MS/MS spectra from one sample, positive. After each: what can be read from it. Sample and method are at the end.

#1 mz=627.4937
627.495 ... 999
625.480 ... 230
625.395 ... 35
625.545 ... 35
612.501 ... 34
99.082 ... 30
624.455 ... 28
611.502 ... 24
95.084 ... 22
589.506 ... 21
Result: Tentative composition C40H67O5+. A better scan would help confirm this. Retention 13.1 min.

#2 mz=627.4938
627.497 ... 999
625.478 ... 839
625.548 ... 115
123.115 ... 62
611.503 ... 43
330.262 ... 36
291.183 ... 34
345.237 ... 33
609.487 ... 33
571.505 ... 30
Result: Tentative composition C40H67O5+. Retention 13.0 min.

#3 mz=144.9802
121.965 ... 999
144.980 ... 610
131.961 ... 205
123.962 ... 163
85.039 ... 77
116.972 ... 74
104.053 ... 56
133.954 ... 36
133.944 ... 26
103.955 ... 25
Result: Likely inorganic or metal-containing ion. Retention 13.1 min.

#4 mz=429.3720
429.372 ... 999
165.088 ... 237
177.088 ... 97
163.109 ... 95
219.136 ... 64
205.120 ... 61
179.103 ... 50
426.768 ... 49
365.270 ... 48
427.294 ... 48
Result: Tentative composition C29H49O2+. Retention 12.8 min.
Peaks:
  m/z 429.372 C29H49O2+ (precursor)
  m/z 219.136 C14H19O2+
  m/z 205.120 C13H17O2+
  m/z 179.103 C11H15O2+
  m/z 177.088 C11H13O2+
  m/z 165.088 C10H13O2+
  m/z 163.109 C11H15O+

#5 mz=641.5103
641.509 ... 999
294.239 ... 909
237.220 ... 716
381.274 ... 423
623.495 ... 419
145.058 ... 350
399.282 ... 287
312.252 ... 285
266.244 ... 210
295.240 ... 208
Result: C36H69N2O7+; most likely C36H68N2O7 as [M+H]+. No structure assigned. Class: Carboxylic acids and derivatives. Retention 12.9 min.
Possible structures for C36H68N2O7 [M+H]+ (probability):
  Topostin D (D640), CCCCCCCCCCCCCC(CC(=O)NCC(=O)NC(CO)C(=O)O)OC(=O)CCCCCCCCCCCC(C)C: 14%
  CC(C)CCCCCCCCCCCC(=O)OC(CCCCCCCCCCC(C)C)CC(=O)NCC(=O)NC(CO)C(=O)O: 14%
  NAGlySer 15:0/16:0, CCCCCCCCCCCCCCC(=O)OC(CCCCCCCC)CCCCCCC(=O)NCC(=O)NC(CO)C(=O)O: 4%
  not listed: 68%
Peaks:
  m/z 641.509 C36H69N2O7+ (precursor)
  m/z 623.495 C36H67N2O6+ loss of H2O
  m/z 399.282 C21H39N2O5+
  m/z 381.274 C21H37N2O4+
  m/z 312.252 C18H34NO3+
  m/z 294.239 C18H32NO2+
  m/z 266.244 C17H32NO+
  m/z 237.220 C16H29O+
  m/z 145.058 C5H9N2O3+

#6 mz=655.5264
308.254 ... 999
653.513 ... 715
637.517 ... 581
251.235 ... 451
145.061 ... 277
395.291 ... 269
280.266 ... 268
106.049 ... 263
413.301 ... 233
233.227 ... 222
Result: C37H71N2O7+; most likely C37H70N2O7 as [M+H]+. No structure assigned. Class: Carboxylic acids and derivatives. Retention 13.1 min.
Possible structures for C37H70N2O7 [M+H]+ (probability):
  CC(C)CCCCCCCCCCCC(=O)OC(CCCCCCCCCCCC(C)C)CC(=O)NCC(=O)NC(CO)C(=O)O: 30%
  NAGlySer 15:0/17:0, CCCCCCCCCCCCCCC(=O)OC(CCCCCCCC)CCCCCCCC(=O)NCC(=O)NC(CO)C(=O)O: 7%
  CCCC(C)CCCCCCCCCC(CC(=O)NCC(=O)NC(CO)C(=O)O)OC(=O)CCCCCCCCCCCC(C)C: 3%
  not listed: 60%
Peaks:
  m/z 413.301 C22H41N2O5+
  m/z 308.254 C19H34NO2+
  m/z 251.235 C17H31O+
  m/z 145.061 C5H9N2O3+
  m/z 106.049 C3H8NO3+

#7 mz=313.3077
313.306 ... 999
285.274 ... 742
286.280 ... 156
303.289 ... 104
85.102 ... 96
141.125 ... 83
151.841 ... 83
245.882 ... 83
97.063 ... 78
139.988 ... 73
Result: C20H41O2+; most likely C20H40O2 as [M+H]+. No structure assigned. Class: Fatty Acyls. Retention 13.0 min.
Possible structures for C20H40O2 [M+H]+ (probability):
  ethyl stearate, CCCCCCCCCCCCCCCCCC(=O)OCC: 36%
  eicosanoate, CCCCCCCCCCCCCCCCCCCC(=O)O: 6%
  not listed: 58%
Peaks:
  m/z 313.306 C20H41O2+ (precursor)
  m/z 285.274 C18H37O2+ loss of C2H4
  m/z 141.125 C9H17O+
  m/z 97.063 C6H9O+

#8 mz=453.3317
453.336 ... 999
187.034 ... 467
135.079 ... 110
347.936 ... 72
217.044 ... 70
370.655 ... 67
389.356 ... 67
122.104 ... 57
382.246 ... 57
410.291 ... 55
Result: Tentative composition C30H45O3+. A better scan would help confirm this. Retention 12.9 min.

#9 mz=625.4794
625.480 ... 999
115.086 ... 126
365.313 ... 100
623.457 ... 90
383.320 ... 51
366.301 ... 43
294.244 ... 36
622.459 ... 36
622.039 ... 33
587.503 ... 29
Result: Tentative composition C40H65O5+. A better scan would help confirm this. Retention 12.7 min.

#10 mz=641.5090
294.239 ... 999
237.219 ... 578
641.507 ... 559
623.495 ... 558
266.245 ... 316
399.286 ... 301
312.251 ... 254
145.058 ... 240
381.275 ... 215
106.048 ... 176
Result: C36H69N2O7+; most likely C36H68N2O7 as [M+H]+. No structure assigned. Class: Carboxylic acids and derivatives. Retention 12.9 min.
Possible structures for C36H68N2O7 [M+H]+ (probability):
  Topostin D (D640), CCCCCCCCCCCCCC(CC(=O)NCC(=O)NC(CO)C(=O)O)OC(=O)CCCCCCCCCCCC(C)C: 14%
  CC(C)CCCCCCCCCCCC(=O)OC(CCCCCCCCCCC(C)C)CC(=O)NCC(=O)NC(CO)C(=O)O: 14%
  NAGlySer 15:0/16:0, CCCCCCCCCCCCCCC(=O)OC(CCCCCCCC)CCCCCCC(=O)NCC(=O)NC(CO)C(=O)O: 4%
  not listed: 68%
Peaks:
  m/z 641.507 C36H69N2O7+ (precursor)
  m/z 623.495 C36H67N2O6+ loss of H2O
  m/z 381.275 C21H37N2O4+
  m/z 312.251 C18H34NO3+
  m/z 294.239 C18H32NO2+
  m/z 266.245 C17H32NO+
  m/z 237.219 C16H29O+
  m/z 145.058 C5H9N2O3+
  m/z 106.048 C3H8NO3+

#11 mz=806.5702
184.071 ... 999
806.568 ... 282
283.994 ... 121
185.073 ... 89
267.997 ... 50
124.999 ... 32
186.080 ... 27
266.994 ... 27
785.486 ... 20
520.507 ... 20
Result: C46H81NO8P+; most likely C46H80NO8P as [M+H]+. No structure assigned. Class: Glycerophospholipids. Retention 13.0 min.
Peaks:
  m/z 806.568 C46H81NO8P+ (precursor)
  m/z 283.994 C10H7NO7P+
  m/z 267.997 C10H7NO6P+
  m/z 184.071 C5H15NO4P+

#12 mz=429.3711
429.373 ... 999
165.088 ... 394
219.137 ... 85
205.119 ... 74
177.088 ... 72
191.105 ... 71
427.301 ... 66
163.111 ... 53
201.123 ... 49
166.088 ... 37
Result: Tentative composition C29H49O2+. Retention 12.8 min.
Peaks:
  m/z 429.373 C29H49O2+ (precursor)
  m/z 219.137 C14H19O2+
  m/z 205.119 C13H17O2+
  m/z 191.105 C12H15O2+
  m/z 177.088 C11H13O2+
  m/z 165.088 C10H13O2+
  m/z 163.111 C11H15O+

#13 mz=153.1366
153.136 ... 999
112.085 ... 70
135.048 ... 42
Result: The ion is C9H17N2+. A better scan would help confirm this. Retention 12.9 min.

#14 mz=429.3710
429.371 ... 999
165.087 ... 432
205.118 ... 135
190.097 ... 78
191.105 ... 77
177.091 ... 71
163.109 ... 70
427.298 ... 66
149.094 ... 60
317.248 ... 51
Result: The ion is C29H49O2+. Retention 12.7 min.

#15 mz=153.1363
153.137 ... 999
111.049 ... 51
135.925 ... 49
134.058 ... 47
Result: Tentative composition C9H17N2+. A better scan would help confirm this. Retention 12.7 min.

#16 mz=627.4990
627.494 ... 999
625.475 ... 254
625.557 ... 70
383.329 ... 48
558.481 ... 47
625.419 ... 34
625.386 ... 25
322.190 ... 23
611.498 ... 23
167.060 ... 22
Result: Tentative composition C40H67O5+. A better scan would help confirm this. Retention 13.1 min.

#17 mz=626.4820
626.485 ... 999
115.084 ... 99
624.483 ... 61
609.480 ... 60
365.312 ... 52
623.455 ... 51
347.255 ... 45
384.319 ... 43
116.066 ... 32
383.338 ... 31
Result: Tentative composition C40H65O5+. What was isolated is the M+1 isotope of that ion. Retention 12.7 min.

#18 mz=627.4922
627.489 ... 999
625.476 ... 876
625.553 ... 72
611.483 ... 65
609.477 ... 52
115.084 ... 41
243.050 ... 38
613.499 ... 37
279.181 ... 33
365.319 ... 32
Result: Tentative composition C40H67O5+. A better scan would help confirm this. Retention 13.0 min.

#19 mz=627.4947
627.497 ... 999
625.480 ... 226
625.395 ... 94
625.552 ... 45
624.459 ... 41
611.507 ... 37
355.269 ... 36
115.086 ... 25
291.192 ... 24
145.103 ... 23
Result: Tentative composition C40H67O5+. A better scan would help confirm this. Retention 13.1 min.

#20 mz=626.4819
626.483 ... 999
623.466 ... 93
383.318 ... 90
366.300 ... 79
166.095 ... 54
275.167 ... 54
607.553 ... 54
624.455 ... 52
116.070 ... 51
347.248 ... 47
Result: Low-mass fragments fit 116.070 C5H10NO2+. Retention 12.8 min.

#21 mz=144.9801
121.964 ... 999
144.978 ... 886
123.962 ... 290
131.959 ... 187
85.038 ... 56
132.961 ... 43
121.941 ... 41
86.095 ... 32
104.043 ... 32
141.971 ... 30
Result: Likely inorganic or metal-containing ion. Retention 13.1 min.

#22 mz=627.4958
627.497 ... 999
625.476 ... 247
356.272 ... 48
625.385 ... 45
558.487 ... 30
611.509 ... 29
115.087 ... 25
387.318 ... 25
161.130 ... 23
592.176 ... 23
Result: Tentative composition C40H67O5+. A better scan would help confirm this. Retention 13.1 min.

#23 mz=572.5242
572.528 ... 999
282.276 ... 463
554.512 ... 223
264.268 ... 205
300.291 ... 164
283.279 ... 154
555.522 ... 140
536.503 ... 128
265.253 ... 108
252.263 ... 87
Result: Mass differences fit H2O to 554.512, 2 H2O to 536.503. Ranked ion formulas (unconfirmed): C34H70NO5+ 0.88. The first would be C34H69NO5 as [M+H]+. Under C34H70NO5+: main product ions: 554.512 C34H68NO4+, 536.503 C34H66NO3+, 282.276 C18H36NO+, 264.268 C18H34N+. Retention 12.8 min.

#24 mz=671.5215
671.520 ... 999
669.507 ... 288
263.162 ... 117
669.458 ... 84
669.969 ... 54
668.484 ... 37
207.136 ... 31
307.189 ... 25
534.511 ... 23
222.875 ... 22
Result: No confident match or formula. Retention 12.9 min.

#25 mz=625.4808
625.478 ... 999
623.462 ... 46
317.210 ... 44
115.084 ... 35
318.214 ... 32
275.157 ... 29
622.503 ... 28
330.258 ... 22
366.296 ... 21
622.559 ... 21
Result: Tentative composition C38H66NaO5+. Another ion of the same compound would help confirm this. Retention 12.8 min.

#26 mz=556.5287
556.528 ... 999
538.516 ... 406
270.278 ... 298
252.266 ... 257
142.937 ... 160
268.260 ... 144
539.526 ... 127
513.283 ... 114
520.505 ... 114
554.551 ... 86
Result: Tentative composition C34H70NO4+. Class: Sphingolipids. Retention 13.0 min.
Peaks:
  m/z 556.528 C34H70NO4+ (precursor)
  m/z 538.516 C34H68NO3+ loss of H2O
  m/z 520.505 C34H66NO2+ loss of 2 H2O
  m/z 270.278 C17H36NO+
  m/z 268.260 C17H34NO+
  m/z 252.266 C17H34N+

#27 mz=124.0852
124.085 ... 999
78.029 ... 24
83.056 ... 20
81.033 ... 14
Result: The ion is C6H10N3+. A better scan would help confirm this. Retention 12.9 min.

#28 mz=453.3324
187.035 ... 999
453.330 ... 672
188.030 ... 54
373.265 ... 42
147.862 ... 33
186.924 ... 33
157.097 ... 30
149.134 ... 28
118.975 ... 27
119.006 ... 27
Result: Tentative composition C30H45O3+. A better scan would help confirm this. Retention 12.9 min.
Peaks:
  m/z 453.330 C30H45O3+ (precursor)
  m/z 187.035 C11H7O3+

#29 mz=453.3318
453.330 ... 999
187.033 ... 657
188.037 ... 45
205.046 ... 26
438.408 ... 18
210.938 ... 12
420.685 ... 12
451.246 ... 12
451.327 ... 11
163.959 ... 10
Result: Tentative composition C30H45O3+. A better scan would help confirm this. Retention 12.9 min.

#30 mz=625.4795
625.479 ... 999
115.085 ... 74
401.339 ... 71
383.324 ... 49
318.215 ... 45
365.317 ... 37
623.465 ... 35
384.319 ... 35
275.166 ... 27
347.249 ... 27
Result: Tentative composition C40H65O5+. A better scan would help confirm this. Retention 12.7 min.

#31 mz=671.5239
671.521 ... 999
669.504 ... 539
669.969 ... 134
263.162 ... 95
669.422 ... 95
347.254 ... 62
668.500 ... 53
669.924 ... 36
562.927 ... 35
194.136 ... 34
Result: Ranked ion formulas (unconfirmed): C36H71N4O7+ 0.08. Retention 12.8 min.

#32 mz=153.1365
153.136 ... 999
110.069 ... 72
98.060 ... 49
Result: The ion is C9H17N2+. A better scan would help confirm this. Retention 12.9 min.

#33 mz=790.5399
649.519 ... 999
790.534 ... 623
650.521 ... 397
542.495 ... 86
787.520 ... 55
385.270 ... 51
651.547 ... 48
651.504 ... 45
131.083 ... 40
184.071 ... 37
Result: The ion is C45H77NO8P+. Retention 12.9 min.

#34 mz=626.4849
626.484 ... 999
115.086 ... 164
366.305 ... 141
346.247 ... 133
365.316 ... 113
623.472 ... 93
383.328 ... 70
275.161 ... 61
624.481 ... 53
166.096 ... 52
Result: Tentative composition C40H65O5+. What was isolated is the M+1 isotope of that ion. Retention 12.7 min.

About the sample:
Source: Mus musculus
Instrument: maXis
Preparation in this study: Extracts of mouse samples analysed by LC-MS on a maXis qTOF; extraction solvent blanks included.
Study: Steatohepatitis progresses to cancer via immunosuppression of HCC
Tags: HCC, NAFLD, NASH
